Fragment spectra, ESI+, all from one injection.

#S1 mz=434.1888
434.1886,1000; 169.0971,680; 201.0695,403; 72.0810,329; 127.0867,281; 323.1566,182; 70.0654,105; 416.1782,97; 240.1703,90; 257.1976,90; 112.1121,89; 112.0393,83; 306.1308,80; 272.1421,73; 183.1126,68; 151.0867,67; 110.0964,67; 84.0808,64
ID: Likely formula C17H31N5O4S2 ([M+H]+, ion C17H32N5O4S2+). Likely class: Carboxylic acids and derivatives. It comes off at 24 s.
Peak assignments: 70.0654 = C4H8N+ | 72.0810 = C4H10N+ | 84.0808 = C5H10N+ | 110.0964 = C7H12N+ | 112.0393 = C5H6NO2+ | 112.1121 = C7H14N+ | 127.0867 = C6H11N2O+ | 151.0867 = C8H11N2O+ | 169.0971 = C8H13N2O2+ | 183.1126 = C9H15N2O2+ | 240.1703 = C12H22N3O2+ | 257.1976 = C12H25N4O2+ | 272.1421 = C12H22N3O2S+ | 306.1308 = C12H24N3O2S2+ | 323.1566 = C12H27N4O2S2+ | 416.1782 = C17H30N5O3S2+ loss of H2O | 434.1886 = C17H32N5O4S2+ precursor

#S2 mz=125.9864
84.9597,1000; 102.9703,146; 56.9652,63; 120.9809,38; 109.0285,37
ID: Probably not a sample metabolite as such: calcium adduct ion, CaC3H4NO2+. It comes off at 24 s.

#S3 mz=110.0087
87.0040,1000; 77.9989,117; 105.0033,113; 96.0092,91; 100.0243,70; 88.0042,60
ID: Probably not a sample metabolite as such: magnesium adduct ion, MgC3H4NO2+. It comes off at 25 s.

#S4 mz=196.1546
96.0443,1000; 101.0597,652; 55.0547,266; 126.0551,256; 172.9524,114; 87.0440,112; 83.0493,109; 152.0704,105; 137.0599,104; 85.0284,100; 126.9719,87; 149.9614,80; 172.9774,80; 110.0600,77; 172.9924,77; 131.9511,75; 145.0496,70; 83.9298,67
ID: Tentative composition C8H22NO4+. The call may need more than this one scan. It comes off at 25 s.

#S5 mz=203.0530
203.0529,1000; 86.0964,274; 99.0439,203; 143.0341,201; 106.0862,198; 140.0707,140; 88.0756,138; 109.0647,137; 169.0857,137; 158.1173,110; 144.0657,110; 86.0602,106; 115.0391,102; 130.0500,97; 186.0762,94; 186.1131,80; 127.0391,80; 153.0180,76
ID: By mass alone: 130.0500 C5H8NO3+, 99.0439 C5H7O2+. It comes off at 25 s.

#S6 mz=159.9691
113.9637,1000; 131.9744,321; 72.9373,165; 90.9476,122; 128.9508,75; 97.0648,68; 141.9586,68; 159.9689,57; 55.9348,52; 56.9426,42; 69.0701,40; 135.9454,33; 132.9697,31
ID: Reads as inorganic or metal-containing ion. It comes off at 26 s.

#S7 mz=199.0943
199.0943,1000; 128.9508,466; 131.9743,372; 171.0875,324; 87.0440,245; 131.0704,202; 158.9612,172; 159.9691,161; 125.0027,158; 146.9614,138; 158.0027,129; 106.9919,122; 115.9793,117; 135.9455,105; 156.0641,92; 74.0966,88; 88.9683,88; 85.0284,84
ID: By mass alone: 171.0875 C6H11N4O2+, 131.0704 C6H11O3+, 87.0440 C4H7O2+. It comes off at 27 s.

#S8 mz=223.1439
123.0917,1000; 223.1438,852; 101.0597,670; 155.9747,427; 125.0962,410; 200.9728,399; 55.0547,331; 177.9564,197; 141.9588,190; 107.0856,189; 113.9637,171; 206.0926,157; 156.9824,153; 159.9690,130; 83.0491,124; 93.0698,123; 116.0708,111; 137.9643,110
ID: Tentative composition C12H19N2O2+. It comes off at 27 s.
Peak assignments: 55.0547 = C4H7+ | 83.0491 = C5H7O+ | 93.0698 = C7H9+ | 101.0597 = C5H9O2+ | 107.0856 = C8H11+ | 116.0708 = C5H10NO2+ | 123.0917 = C7H11N2+ | 125.0962 = C8H13O+ loss of C4H6N2O | 223.1438 = C12H19N2O2+ precursor

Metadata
Sample origin: Homo sapiens
Mass spectrometer: Q Exactive
Material: stool
Method: positive mode, Q Exactive
Clinical group: schizophrenia
Data set: Schizophrenia and aging study
MassIVE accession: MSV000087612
